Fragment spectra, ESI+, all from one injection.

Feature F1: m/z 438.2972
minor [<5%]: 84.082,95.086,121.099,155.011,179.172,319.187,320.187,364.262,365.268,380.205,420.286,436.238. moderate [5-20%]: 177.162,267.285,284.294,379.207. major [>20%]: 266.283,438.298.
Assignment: Probably LPE O-16:1, C21H44NO6P, as [M+H]+. Confidence 0.81. Eluted at 357 s.
Assigned peaks: 84.082 = C5H10N+; 95.086 = C7H11+; 121.099 = C9H13+; 177.162 = C13H21+; 266.283 = C18H36N+; 284.294 = C18H38NO+; 364.262 = C18H39NO4P+ (loss of C3H6O2); 420.286 = C21H43NO5P+ (loss of H2O); 438.298 = C21H45NO6P+ (precursor)

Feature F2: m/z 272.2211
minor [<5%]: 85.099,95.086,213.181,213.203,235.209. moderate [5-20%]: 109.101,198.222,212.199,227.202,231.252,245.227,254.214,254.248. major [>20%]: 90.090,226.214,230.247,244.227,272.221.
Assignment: Likely formula C15H29NO3 ([M+H]+, ion C15H30NO3+). Confidence 0.84. Eluted at 357 s.
Assigned peaks: 90.090 = C4H12NO+; 109.101 = C8H13+; 198.222 = C13H28N+ (loss of C2H2O3); 212.199 = C13H26NO+ (loss of C2H4O2); 226.214 = C14H28NO+ (loss of CH2O2); 244.227 = C14H30NO2+ (loss of CO); 272.221 = C15H30NO3+ (precursor)

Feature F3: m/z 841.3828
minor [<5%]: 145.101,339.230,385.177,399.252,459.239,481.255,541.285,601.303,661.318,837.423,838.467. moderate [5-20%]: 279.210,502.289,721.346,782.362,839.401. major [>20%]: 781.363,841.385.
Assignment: Ion formula probably C39H62NaO18+. Another ion of the same compound would help confirm this. Confidence 0.75. Eluted at 358 s.
Assigned peaks: 145.101 = C11H13+; 279.210 = C21H27+; 399.252 = C25H35O4+; 481.255 = C27H38NaO6+; 661.318 = C33H50NaO12+; 841.385 = C39H62NaO18+ (precursor)

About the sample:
Sample origin: Homo sapiens
Acquired on: maXis impact HD
Extract: 90% ethanol-water
Method: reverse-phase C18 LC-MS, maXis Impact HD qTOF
Material: stool (fecal swab)
Project: American Gut Phase 1 - Metabolomics
Keywords: human, stool, fecal, metabolome
MassIVE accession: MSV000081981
